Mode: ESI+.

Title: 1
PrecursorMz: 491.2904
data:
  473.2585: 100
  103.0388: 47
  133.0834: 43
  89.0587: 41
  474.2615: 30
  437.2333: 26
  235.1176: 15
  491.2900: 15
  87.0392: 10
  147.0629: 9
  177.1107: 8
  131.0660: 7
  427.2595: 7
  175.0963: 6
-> Low-mass fragments fit 103.0388 C4H7O3+, 89.0587 C4H9O2+. No confident formula. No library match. Elutes at 175 s.

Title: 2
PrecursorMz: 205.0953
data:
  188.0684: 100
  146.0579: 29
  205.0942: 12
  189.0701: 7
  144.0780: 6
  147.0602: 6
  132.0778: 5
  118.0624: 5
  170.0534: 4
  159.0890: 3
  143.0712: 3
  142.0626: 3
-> Neutral losses: NH3 to 188.0684. Ranked ion formulas (unconfirmed): C9H14N2NaO2+ (64% of fragment height); C9H12F3N2+ (22% of fragment height). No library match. Elutes at 131 s.

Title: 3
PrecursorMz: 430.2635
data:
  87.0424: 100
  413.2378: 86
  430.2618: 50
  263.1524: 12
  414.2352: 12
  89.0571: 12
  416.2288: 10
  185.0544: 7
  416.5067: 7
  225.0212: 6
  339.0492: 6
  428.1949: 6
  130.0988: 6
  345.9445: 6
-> Ion formula probably C18H40NO10+. This ion alone may not settle the call. Elutes at 186 s.

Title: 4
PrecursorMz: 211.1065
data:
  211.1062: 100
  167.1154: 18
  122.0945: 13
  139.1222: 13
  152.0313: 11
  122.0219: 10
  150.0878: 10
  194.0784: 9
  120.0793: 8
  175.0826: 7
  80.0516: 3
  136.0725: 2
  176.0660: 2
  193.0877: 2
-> Ion formula probably C10H15N2O3+. A better scan would help confirm this. Elutes at 145 s.

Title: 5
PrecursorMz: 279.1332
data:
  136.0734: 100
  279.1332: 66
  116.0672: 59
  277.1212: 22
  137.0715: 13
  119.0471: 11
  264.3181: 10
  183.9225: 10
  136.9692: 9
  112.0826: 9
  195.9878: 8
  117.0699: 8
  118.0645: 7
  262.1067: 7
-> [M+H]+ of C14H18N2O4; a weak lead is tyrosyl-proline, NC(Cc1ccc(O)cc1)C(=O)N1CCCC1C(=O)O or something close to it. Likely class: Carboxylic acids and derivatives. (p = 0.58). Elutes at 132 s.
Possible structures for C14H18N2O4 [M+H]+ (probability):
- tyrosyl-proline, NC(Cc1ccc(O)cc1)C(=O)N1CCCC1C(=O)O (0.43)
- not listed (0.57)
Peak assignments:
- 118.0645 C8H8N+ (loss of C6H11NO4)
- 137.0715 C7H9N2O+ (loss of C7H10O3)
- 262.1067 C14H16NO4+ (loss of NH3)
- 279.1332 precursor

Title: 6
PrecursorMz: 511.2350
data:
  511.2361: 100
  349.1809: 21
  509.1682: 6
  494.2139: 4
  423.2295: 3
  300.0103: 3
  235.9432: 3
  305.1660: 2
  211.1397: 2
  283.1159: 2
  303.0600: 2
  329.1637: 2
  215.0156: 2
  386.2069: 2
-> Ion formula probably C20H40NaO13+. This ion alone may not settle the call. Elutes at 150 s.

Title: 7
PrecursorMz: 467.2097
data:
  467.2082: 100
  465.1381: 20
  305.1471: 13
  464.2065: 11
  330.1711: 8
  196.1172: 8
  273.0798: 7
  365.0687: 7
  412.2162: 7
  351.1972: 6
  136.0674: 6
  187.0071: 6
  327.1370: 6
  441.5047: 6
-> Ion formula probably C18H36NaO12+. A better scan would help confirm this. Elutes at 144 s.

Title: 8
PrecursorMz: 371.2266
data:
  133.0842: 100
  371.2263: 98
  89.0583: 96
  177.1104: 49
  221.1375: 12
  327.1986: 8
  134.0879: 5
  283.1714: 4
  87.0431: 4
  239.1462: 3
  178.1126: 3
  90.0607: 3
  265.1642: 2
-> The ion is C16H35O9+. A better scan would help confirm this. Elutes at 161 s.

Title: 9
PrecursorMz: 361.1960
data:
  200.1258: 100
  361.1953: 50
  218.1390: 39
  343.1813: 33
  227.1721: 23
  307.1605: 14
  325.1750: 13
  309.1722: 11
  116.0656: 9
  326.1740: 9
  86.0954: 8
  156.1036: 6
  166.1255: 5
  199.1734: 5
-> Neutral losses: 2 H2O to 325.1750. Low-mass fragments fit 86.0954 C5H12N+. No confident formula. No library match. Elutes at 146 s.

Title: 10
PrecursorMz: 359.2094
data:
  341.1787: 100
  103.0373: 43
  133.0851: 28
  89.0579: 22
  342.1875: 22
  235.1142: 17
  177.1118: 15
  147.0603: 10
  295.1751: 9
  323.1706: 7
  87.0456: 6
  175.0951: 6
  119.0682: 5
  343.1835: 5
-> Probably not a sample metabolite as such: magnesium adduct ion, MgC17H35O4S+. (p = 0.81). Elutes at 156 s.

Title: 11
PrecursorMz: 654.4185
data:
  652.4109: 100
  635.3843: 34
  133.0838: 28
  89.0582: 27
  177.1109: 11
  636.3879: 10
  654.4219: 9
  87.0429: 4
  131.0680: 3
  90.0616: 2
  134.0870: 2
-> [M+NH4]+ of C28H58O15, probably HO-PEG14-OH, OCCOCCOCCOCCOCCOCCOCCOCCOCCOCCOCCOCCOCCOCCO. What was isolated is the M+2 isotope of that ion. (p = 0.74). Elutes at 192 s.

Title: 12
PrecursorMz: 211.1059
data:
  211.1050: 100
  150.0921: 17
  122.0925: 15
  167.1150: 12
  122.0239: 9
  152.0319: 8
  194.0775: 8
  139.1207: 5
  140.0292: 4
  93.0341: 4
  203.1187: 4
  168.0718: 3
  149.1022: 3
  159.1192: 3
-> Neutral losses: CO2 to 167.1150, C3H9N to 152.0319. No confident formula. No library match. Elutes at 144 s.

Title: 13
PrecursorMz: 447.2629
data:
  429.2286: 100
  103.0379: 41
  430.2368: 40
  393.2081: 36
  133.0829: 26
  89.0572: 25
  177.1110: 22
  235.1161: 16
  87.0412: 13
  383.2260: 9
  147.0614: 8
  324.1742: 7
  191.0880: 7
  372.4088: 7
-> Neutral losses: NH3 to 430.2368. Low-mass fragments fit 103.0379 C4H7O3+. No confident formula. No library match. Elutes at 171 s.

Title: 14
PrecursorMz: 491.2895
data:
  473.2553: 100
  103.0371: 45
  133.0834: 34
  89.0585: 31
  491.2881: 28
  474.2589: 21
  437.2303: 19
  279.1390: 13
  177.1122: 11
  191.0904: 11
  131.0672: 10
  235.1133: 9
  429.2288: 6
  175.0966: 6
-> Ion formula probably C28H44O5P+. This spectrum alone may not be enough to confirm it. Some main peaks are unassigned, so the spectrum may be mixed. Elutes at 176 s.

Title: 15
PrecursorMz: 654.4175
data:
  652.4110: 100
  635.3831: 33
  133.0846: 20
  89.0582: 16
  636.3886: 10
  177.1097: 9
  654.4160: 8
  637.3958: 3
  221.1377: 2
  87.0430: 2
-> [M+NH4]+ of C28H58O15, probably HO-PEG14-OH, OCCOCCOCCOCCOCCOCCOCCOCCOCCOCCOCCOCCOCCOCCO. What was isolated is the M+2 isotope of that ion. (p = 0.73). Elutes at 193 s.

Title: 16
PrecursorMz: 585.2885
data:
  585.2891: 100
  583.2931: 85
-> Ion formula probably C24H50KO13+. This ion alone may not settle the call. Elutes at 185 s.

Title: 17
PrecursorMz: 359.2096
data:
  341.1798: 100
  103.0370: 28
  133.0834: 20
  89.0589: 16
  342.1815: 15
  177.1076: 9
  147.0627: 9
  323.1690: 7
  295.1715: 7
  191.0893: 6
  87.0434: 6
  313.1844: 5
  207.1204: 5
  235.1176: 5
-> Probably not a sample metabolite as such: magnesium adduct ion, MgC17H35O4S+. (p = 0.81). Elutes at 156 s.

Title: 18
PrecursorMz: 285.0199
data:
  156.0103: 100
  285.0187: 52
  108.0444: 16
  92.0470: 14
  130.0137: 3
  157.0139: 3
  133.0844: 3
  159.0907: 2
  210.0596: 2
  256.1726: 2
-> Tentatively Sulfaclozine, Nc1ccc(S(=O)(=O)Nc2cncc(Cl)n2)cc1 (C10H9ClN4O2S, [M+H]+). Likely class: Benzene and substituted derivatives. A better scan would help confirm this. (p = 0.52). Elutes at 182 s.
Possible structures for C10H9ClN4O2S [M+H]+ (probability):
- Sulfaclozine, Nc1ccc(S(=O)(=O)Nc2cncc(Cl)n2)cc1 (0.52)
- Sulfachloropyridazine, Nc1ccc(S(=O)(=O)Nc2ccc(Cl)nn2)cc1 (0.33)
- sulfachlorpyrazine, Nc1ccc(S(=O)(=O)Nc2cnc(Cl)cn2)cc1 (0.03)
- not listed (0.12)
Peak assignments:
- 108.0444 C6H6NO+ (loss of C4H4ClN3OS)
- 156.0103 C6H6NO2S+ (loss of C4H4ClN3)
- 285.0187 precursor

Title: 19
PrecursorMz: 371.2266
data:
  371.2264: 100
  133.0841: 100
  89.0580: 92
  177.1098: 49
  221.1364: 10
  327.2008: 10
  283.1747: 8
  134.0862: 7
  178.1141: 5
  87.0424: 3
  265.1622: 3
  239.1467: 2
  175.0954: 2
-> The ion is C16H35O9+. A better scan would help confirm this. Some main peaks are unassigned, so the spectrum may be mixed. Elutes at 162 s.

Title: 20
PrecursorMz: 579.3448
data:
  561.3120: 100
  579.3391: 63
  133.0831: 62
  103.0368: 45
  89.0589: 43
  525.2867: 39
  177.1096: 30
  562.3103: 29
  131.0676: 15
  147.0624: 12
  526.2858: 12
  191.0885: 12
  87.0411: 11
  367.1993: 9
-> Low-mass fragments fit 89.0589 C4H9O2+. No confident formula. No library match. Elutes at 186 s.

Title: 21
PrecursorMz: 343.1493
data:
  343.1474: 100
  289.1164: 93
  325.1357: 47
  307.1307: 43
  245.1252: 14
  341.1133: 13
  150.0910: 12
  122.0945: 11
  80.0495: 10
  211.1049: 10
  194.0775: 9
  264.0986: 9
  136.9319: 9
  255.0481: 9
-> Neutral losses: 3 H2O to 289.1164. Low-mass fragments fit 80.0495 C5H6N+. No confident formula. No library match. Elutes at 149 s.

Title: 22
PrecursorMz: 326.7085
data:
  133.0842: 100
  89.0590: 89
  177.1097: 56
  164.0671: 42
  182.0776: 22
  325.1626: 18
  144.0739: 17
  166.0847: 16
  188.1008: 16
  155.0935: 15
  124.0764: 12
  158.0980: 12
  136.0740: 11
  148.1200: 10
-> Low-mass fragments fit 124.0764 C7H10NO+, 89.0590 C4H9O2+. No confident formula. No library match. Elutes at 193 s.

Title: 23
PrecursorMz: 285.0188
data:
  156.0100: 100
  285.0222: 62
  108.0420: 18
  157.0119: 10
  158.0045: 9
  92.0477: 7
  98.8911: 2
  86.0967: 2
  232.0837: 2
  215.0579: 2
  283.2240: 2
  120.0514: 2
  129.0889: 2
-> Tentatively Sulfaclozine, Nc1ccc(S(=O)(=O)Nc2cncc(Cl)n2)cc1 (C10H9ClN4O2S, [M+H]+). A better scan would help confirm this. (p = 0.51). Elutes at 183 s.
Possible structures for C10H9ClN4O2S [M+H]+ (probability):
- Sulfaclozine, Nc1ccc(S(=O)(=O)Nc2cncc(Cl)n2)cc1 (0.51)
- Sulfachloropyridazine, Nc1ccc(S(=O)(=O)Nc2ccc(Cl)nn2)cc1 (0.33)
- sulfachlorpyrazine, Nc1ccc(S(=O)(=O)Nc2cnc(Cl)cn2)cc1 (0.03)
- not listed (0.13)
Peak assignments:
- 108.0420 C4H4N4+•
- 156.0100 C4H4N4OS+•
- 285.0222 precursor

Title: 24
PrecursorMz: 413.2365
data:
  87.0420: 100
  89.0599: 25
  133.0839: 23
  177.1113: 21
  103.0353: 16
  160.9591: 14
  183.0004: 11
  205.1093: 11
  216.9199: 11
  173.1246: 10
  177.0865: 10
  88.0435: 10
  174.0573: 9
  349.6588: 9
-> The ion is C18H37O10+. A better scan would help confirm this. Some main peaks are unassigned, so the spectrum may be mixed. Elutes at 187 s.

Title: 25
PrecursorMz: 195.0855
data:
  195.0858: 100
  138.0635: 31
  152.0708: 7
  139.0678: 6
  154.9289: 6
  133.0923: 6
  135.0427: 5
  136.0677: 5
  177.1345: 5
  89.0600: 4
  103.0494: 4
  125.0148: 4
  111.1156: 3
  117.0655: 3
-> Low-mass fragments fit 117.0655 C4H9N2O2+, 103.0494 C3H7N2O2+, 89.0600 C4H9O2+. No confident formula. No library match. Elutes at 153 s.

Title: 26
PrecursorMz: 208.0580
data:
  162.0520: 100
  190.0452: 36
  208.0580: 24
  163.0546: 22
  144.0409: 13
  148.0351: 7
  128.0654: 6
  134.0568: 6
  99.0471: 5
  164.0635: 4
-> Neutral losses: CH2O2 to 162.0520, CH2O2 + H2O to 144.0409. No confident formula. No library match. Elutes at 147 s.

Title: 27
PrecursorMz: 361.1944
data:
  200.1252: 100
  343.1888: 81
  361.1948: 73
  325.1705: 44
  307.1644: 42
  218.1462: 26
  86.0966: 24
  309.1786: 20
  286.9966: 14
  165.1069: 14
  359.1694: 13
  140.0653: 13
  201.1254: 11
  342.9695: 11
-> Low-mass fragments fit 86.0966 C5H12N+. No confident formula. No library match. Elutes at 144 s.

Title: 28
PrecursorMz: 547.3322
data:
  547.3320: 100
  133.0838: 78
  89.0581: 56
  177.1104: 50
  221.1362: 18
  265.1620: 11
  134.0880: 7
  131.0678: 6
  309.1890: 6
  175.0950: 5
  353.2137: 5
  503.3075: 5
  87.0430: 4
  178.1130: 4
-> The ion is C24H51O13+. A better scan would help confirm this. Elutes at 185 s.

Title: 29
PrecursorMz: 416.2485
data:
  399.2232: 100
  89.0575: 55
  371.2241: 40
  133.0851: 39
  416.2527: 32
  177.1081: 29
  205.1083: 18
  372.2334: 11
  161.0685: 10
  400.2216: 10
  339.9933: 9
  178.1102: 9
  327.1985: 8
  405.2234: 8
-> Ion formula probably C17H38NO10+. This ion alone may not settle the call. (p = 0.65). Elutes at 179 s.
Peak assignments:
- 133.0851 C6H13O3+
- 205.1083 C12H15NO2+•
- 399.2232 C17H35O10+ (loss of NH3)
- 416.2527 precursor

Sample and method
Organism: Homo sapiens
Mass spectrometer: maXis impact HD
Preparation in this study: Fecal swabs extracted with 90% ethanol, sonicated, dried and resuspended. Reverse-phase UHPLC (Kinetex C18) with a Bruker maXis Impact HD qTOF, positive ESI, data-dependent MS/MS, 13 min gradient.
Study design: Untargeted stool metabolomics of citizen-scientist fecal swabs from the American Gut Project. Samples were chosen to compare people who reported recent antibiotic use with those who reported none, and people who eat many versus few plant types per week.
Material: stool (fecal swab)
Extract: 90% ethanol-water
Method: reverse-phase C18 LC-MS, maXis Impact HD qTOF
Data set: American Gut Phase 1 - Metabolomics
Tags: human, stool, fecal, metabolome
